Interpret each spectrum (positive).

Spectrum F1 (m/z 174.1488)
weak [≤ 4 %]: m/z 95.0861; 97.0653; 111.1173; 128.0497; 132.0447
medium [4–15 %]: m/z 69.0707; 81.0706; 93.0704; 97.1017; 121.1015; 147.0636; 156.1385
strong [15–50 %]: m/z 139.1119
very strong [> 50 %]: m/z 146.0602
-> Best ion formula, uncertain: C9H20NO2+. Much of the strong signal is not assigned to this ion. It comes off at 610 s.

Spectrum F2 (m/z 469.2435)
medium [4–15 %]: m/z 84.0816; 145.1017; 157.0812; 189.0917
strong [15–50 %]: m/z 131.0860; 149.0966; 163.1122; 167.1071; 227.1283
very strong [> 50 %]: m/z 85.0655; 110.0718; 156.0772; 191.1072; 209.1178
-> Small ions: 156.0772 C6H10N3O2+, 145.1017 C11H13+, 131.0860 C10H11+, 85.0655 C5H9O+, 84.0816 C5H10N+. It comes off at 612 s.

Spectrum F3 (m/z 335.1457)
weak [≤ 4 %]: m/z 171.0300
medium [4–15 %]: m/z 101.0425 [C5H9S+]; 130.0866 [C6H12NO2+ (*CCCCC(N)C(=O)O)]; 147.1131 [C6H15N2O2+ (*NCCCCC(N)C(=O)O)]
strong [15–50 %]: m/z 84.0814 [C5H10N+]; 161.0456 [C7H13S2+ (*CCCCC1CCSS1)]; 272.1142 [C13H22NOS2+]; 335.1465 [C14H27N2O3S2+ (precursor)]
very strong [> 50 %]: m/z 189.0406 [C8H13OS2+ (*C(=O)CCCCC1CCSS1)]
-> [M+H]+ of C14H26N2O3S2, probably Lipoyllysine, NC(CCCCNC(=O)CCCCC1CCSS1)C(=O)O. It comes off at 613 s.
Structure candidates for C14H26N2O3S2 [M+H]+, most likely first: Lipoyllysine, NC(CCCCNC(=O)CCCCC1CCSS1)C(=O)O 0.72; 6-amino-2-[5-(dithiolan-3-yl)pentanoylamino]hexanoic acid, NCCCCC(NC(=O)CCCCC1CCSS1)C(=O)O 0.04; something else 0.24

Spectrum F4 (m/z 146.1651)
weak [≤ 4 %]: m/z 129.0532
medium [4–15 %]: m/z 58.0661 [C3H8N+]; 75.0925 [C3H11N2+]; 84.0815; 91.0549; 118.0656
strong [15–50 %]: m/z 112.1125; 129.1390 [C7H17N2+]; 146.1654 [C7H20N3+ (precursor)]
very strong [> 50 %]: m/z 72.0816 [C4H10N+ (*CCCCN)]; 128.0498
-> [M+H]+ of C7H19N3, probably spermidine, NCCCCNCCCN. Likely class: Organonitrogen compounds. It comes off at 610 s.
Structure candidates for C7H19N3 [M+H]+, most likely first: spermidine, NCCCCNCCCN 0.71; something else 0.29

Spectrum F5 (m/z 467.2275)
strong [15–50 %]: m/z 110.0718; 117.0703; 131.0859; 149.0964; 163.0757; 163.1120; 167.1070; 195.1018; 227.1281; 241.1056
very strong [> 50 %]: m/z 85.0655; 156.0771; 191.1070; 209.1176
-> Small ions: 156.0771 C6H10N3O2+, 131.0859 C10H11+, 117.0703 C9H9+, 110.0718 C5H8N3+, 85.0655 C5H9O+. It comes off at 612 s.

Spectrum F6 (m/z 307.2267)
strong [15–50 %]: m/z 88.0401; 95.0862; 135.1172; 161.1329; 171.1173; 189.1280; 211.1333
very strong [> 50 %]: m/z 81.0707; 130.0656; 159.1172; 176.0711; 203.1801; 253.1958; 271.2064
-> Precursor loses 2 H2O to 271.2064, 3 H2O to 253.1958. Small ions: 161.1329 C12H17+, 159.1172 C12H15+, 135.1172 C10H15+, 95.0862 C7H11+, 88.0401 C3H6NO2+, 81.0707 C6H9+. It comes off at 609 s.

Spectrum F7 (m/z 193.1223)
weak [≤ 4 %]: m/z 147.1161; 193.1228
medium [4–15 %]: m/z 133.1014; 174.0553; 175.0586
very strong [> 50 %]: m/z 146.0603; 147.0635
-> Ion formula C12H17O2+; adduct and structure open. A better scan would help confirm this. Much of the strong signal is not assigned to this ion. It comes off at 609 s.

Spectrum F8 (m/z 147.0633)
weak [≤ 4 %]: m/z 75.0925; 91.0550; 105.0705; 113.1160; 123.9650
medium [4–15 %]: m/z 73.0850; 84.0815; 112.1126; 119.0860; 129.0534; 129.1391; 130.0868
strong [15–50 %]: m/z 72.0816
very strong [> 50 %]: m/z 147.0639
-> Precursor loses H2O to 129.0534. It comes off at 608 s.

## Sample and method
Source: Mus musculus
Acquired on: Q-Exactive
Study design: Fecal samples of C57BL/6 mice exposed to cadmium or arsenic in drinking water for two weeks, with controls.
Time: 2 weeks exposure
Medium: drinking water
Method: nanoLC Q-Exactive positive DDA
Material: feces
Strain: C57BL/6
Title: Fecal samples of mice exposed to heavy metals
